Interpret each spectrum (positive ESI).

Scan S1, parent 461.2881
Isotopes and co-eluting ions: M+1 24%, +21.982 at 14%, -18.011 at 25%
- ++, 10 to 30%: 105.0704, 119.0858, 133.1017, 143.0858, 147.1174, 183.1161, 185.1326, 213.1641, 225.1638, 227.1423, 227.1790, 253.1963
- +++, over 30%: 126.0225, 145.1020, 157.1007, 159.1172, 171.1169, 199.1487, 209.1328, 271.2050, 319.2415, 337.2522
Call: Tentative composition C27H41O6+. This spectrum alone may not be enough to confirm it. Estimated probability 0.78. Elutes at 11.9 min. Collision energy 15.
Assigned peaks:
337.2522 = C24H33O+
319.2415 = C24H31+
271.2050 = C19H27O+
253.1963 = C19H25+
227.1790 = C17H23+
225.1638 = C17H21+
213.1641 = C16H21+
209.1328 = C16H17+
199.1487 = C15H19+
185.1326 = C14H17+
171.1169 = C13H15+
159.1172 = C12H15+
157.1007 = C12H13+
147.1174 = C11H15+
145.1020 = C11H13+
143.0858 = C11H11+
133.1017 = C10H13+
119.0858 = C9H11+
105.0704 = C8H9+

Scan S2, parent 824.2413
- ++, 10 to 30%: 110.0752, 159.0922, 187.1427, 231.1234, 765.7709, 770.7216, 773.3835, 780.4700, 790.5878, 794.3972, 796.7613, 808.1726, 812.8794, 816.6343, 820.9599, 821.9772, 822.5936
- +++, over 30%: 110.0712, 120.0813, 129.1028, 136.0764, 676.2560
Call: Fragments with one fitting formula: 159.0922 C10H11N2+, 136.0764 C8H10NO+, 129.1028 C6H13N2O+, 120.0813 C8H10N+, 110.0712 C5H8N3+. Possible markers: 136.0764 (tyrosine immonium), 120.0813 (phenylalanine immonium), 110.0712 (histidine immonium). The spectrum may be mixed. Elutes at 15.9 min. Collision energy 15.

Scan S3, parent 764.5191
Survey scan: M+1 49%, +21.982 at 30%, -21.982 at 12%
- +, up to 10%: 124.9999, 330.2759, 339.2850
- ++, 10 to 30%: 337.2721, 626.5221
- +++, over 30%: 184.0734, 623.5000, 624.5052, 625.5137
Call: The ion is C43H75NO8P+. Estimated probability 0.99. Elutes at 14.9 min. Collision energy 15.
Assigned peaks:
184.0734 = C5H15NO4P+
124.9999 = C2H6O4P+

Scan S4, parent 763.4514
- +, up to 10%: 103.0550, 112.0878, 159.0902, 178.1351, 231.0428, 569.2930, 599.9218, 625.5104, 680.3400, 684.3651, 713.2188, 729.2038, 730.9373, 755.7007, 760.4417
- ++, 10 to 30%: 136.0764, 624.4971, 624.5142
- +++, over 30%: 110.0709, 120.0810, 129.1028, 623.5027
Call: Fragments with one fitting formula: 136.0764 C8H10NO+, 129.1028 C6H13N2O+, 120.0810 C8H10N+, 110.0709 C5H8N3+, 103.0550 C8H7+. Possible markers: 136.0764 (tyrosine immonium), 120.0810 (phenylalanine immonium), 110.0709 (histidine immonium). The spectrum may be mixed. Elutes at 15.9 min. Collision energy 15.

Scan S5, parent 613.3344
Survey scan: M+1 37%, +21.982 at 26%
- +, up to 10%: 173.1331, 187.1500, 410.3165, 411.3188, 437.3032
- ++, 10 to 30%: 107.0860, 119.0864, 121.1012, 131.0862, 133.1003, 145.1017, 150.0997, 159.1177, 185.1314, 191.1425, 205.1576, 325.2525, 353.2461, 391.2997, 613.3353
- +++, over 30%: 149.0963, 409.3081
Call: Fragments with one fitting formula: 173.1331 C13H17+, 159.1177 C12H15+, 145.1017 C11H13+, 131.0862 C10H11+, 121.1012 C9H13+, 119.0864 C9H11+, 107.0860 C8H11+. Elutes at 12.0 min. Collision energy 15.

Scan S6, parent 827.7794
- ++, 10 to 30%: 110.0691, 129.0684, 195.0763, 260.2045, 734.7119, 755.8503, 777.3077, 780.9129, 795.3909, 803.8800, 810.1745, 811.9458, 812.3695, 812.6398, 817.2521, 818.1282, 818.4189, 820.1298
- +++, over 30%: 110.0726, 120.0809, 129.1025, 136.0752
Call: The ion is C50H103N2O6+. Another ion of the same compound would help confirm this. Much of the strong signal is not assigned to this ion. The spectrum may be mixed. Elutes at 15.9 min. Collision energy 15.

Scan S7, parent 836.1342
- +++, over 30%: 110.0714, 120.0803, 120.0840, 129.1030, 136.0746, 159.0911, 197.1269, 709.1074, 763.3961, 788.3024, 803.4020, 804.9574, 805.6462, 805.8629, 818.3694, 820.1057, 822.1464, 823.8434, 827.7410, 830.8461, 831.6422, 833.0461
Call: Fragments with one fitting formula: 129.1030 C6H13N2O+, 120.0803 C8H10N+, 110.0714 C5H8N3+. Possible markers: 120.0803 (phenylalanine immonium), 110.0714 (histidine immonium). The spectrum may be mixed. Elutes at 16.0 min. Collision energy 15.

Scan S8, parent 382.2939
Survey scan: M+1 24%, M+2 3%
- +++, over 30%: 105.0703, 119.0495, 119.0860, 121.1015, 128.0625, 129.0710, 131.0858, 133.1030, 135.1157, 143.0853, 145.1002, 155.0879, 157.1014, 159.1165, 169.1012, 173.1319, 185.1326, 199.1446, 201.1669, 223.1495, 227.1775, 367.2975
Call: Tentative composition C22H40NO4+. Estimated probability 0.80. Elutes at 11.7 min. Collision energy 15.
Assigned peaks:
185.1326 = C14H17+
173.1319 = C13H17+
169.1012 = C13H13+
159.1165 = C12H15+
157.1014 = C12H13+
143.0853 = C11H11+
131.0858 = C10H11+
129.0710 = C10H9+
128.0625 = C10H8+•
121.1015 = C9H13+
119.0860 = C9H11+
119.0495 = C8H7O+
105.0703 = C8H9+

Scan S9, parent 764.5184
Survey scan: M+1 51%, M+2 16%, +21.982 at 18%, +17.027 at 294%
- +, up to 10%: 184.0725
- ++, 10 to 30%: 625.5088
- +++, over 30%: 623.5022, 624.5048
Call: The ion is C43H75NO8P+. Elutes at 13.3 min. Collision energy 15.

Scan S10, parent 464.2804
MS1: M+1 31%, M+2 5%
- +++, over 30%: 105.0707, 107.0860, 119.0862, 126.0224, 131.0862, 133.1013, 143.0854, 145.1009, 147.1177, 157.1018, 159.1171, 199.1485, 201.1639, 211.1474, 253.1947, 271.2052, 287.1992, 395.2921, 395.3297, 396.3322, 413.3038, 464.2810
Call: Fragments with one fitting formula: 159.1171 C12H15+, 157.1018 C12H13+, 147.1177 C11H15+, 145.1009 C11H13+, 143.0854 C11H11+, 133.1013 C10H13+, 131.0862 C10H11+, 119.0862 C9H11+, 107.0860 C8H11+, 105.0707 C8H9+. Elutes at 11.8 min. Collision energy 15.

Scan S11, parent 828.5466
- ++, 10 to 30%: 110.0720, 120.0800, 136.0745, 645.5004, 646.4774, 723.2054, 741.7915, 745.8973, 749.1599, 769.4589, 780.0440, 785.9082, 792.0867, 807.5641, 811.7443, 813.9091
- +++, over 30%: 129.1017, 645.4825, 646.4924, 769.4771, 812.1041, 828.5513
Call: The ion is C46H80NNaO8P+. This scan alone may not settle the call. The spectrum may be mixed. Elutes at 15.9 min. Collision energy 15.

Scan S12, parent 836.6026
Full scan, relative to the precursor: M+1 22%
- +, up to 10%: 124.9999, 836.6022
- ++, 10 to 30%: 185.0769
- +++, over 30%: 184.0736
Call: Likely the lipid PC 40:6 (C48H84NO8P, [M+H]+). What was isolated is the M+2 isotope of that ion. Estimated probability 0.83. Elutes at 14.8 min. Collision energy 15.

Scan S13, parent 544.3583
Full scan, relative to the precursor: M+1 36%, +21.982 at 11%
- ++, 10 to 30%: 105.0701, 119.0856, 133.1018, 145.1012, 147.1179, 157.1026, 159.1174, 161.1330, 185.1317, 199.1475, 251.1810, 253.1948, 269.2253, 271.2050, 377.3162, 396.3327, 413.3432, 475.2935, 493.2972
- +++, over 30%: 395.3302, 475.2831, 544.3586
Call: Fragments with one fitting formula: 161.1330 C12H17+, 159.1174 C12H15+, 147.1179 C11H15+, 145.1012 C11H13+, 133.1018 C10H13+, 119.0856 C9H11+, 105.0701 C8H9+. Elutes at 11.8 min. Collision energy 15.

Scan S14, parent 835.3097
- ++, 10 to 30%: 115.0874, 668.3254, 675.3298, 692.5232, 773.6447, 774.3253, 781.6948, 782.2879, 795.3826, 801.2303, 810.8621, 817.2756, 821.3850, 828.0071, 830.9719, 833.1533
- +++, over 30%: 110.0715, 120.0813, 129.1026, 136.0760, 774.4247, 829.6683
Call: Fragments with one fitting formula: 136.0760 C8H10NO+, 129.1026 C6H13N2O+, 120.0813 C8H10N+, 115.0874 C5H11N2O+, 110.0715 C5H8N3+. Possible markers: 136.0760 (tyrosine immonium), 120.0813 (phenylalanine immonium), 110.0715 (histidine immonium). The spectrum may be mixed. Elutes at 15.9 min. Collision energy 15.

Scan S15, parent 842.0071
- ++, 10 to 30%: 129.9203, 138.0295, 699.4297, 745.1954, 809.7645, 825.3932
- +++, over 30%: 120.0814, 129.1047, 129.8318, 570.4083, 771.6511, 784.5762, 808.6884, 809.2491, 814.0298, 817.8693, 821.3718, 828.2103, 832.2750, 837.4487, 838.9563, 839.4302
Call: Fragments with one fitting formula: 138.0295 C5H4N3O2+, 120.0814 C8H10N+. Possible markers: 120.0814 (phenylalanine immonium). The spectrum may be mixed. Elutes at 16.1 min. Collision energy 15.

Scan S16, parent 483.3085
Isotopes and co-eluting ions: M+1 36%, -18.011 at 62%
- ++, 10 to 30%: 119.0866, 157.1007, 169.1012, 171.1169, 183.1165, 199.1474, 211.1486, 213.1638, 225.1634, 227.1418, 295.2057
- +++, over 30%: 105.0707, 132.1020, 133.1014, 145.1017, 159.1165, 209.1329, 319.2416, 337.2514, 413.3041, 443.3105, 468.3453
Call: Tentative composition C30H43O5+. Another ion of the same compound would help confirm this. Estimated probability 0.77. Elutes at 11.7 min. Collision energy 15.
Assigned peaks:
413.3041 = C27H41O3+ (loss of C3H2O2)
319.2416 = C24H31+
295.2057 = C21H27O+
225.1634 = C17H21+
213.1638 = C16H21+
211.1486 = C16H19+
209.1329 = C16H17+
183.1165 = C14H15+
171.1169 = C13H15+
169.1012 = C13H13+
159.1165 = C12H15+
157.1007 = C12H13+
145.1017 = C11H13+
133.1014 = C10H13+
119.0866 = C9H11+
105.0707 = C8H9+

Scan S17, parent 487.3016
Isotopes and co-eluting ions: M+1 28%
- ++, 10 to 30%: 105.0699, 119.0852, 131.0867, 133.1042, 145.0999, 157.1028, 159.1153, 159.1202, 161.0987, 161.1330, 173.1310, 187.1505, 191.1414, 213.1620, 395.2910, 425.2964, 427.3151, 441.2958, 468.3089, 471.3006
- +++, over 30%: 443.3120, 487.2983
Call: Fragments with one fitting formula: 161.1330 C12H17+, 119.0852 C9H11+, 105.0699 C8H9+. Elutes at 11.9 min. Collision energy 15.

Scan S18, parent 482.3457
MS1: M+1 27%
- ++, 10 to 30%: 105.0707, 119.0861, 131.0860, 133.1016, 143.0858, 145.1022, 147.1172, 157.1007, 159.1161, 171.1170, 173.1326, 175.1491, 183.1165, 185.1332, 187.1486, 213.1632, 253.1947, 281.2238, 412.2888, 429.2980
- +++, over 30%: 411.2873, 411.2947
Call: Likely formula C27H44O6 ([M+NH4]+, ion C27H48NO6+). Estimated probability 0.86. Elutes at 11.8 min. Collision energy 15.
Ranked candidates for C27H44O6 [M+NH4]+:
CC(CC=CC(CO)C(=O)O)C1CCC2C3C(O)CC4CC(O)CCC4(C)C3CC(O)C12C: 15%
other: 85%
Assigned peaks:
253.1947 = C19H25+
213.1632 = C16H21+
187.1486 = C14H19+
185.1332 = C14H17+
183.1165 = C14H15+
175.1491 = C13H19+
173.1326 = C13H17+
171.1170 = C13H15+
157.1007 = C12H13+
147.1172 = C11H15+
145.1022 = C11H13+
143.0858 = C11H11+
133.1016 = C10H13+
131.0860 = C10H11+
119.0861 = C9H11+
105.0707 = C8H9+

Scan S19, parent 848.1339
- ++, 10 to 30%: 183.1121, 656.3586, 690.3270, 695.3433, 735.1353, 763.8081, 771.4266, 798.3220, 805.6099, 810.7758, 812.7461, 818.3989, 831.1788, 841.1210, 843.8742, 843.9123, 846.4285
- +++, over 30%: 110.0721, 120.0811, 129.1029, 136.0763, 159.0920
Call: Fragments with one fitting formula: 159.0920 C10H11N2+, 136.0763 C8H10NO+, 129.1029 C6H13N2O+, 120.0811 C8H10N+. Possible markers: 159.0920 (tryptophan immonium), 136.0763 (tyrosine immonium), 120.0811 (phenylalanine immonium). The spectrum may be mixed. Elutes at 16.0 min. Collision energy 15.

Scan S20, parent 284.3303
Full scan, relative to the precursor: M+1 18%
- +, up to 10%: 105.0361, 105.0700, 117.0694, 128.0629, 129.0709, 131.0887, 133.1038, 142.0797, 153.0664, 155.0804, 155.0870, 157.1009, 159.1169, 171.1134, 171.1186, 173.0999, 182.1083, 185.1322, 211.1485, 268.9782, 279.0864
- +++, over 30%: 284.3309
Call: Tentative composition C19H42N+. Elutes at 12.7 min. Collision energy 15.

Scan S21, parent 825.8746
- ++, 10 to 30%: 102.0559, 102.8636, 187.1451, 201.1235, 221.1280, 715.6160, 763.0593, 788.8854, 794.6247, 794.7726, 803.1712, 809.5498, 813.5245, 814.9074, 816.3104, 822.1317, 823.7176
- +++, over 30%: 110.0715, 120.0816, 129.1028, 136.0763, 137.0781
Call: Fragments with one fitting formula: 136.0763 C8H10NO+, 129.1028 C6H13N2O+, 120.0816 C8H10N+, 110.0715 C5H8N3+, 102.0559 C4H8NO2+. Possible markers: 136.0763 (tyrosine immonium), 120.0816 (phenylalanine immonium), 110.0715 (histidine immonium). The spectrum may be mixed. Elutes at 16.0 min. Collision energy 15.

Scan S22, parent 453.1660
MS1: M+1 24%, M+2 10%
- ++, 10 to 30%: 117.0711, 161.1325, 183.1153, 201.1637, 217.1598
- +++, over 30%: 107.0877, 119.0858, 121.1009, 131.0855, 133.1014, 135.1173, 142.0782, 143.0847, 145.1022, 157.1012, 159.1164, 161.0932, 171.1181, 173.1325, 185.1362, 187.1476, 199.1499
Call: Tentative composition C24H30KO6+. Another ion of the same compound would help confirm this. Estimated probability 0.80. Elutes at 12.1 min. Collision energy 15.
Assigned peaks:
217.1598 = C15H21O+
201.1637 = C15H21+
187.1476 = C14H19+
183.1153 = C9H20KO+
173.1325 = C13H17+
171.1181 = C13H15+
161.1325 = C12H17+
159.1164 = C12H15+
157.1012 = C12H13+
145.1022 = C11H13+
142.0782 = C11H10+•
135.1173 = C10H15+
133.1014 = C10H13+
131.0855 = C10H11+
121.1009 = C9H13+
119.0858 = C9H11+
117.0711 = C9H9+

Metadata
Acquired on: Waters SYNAPT G2-S
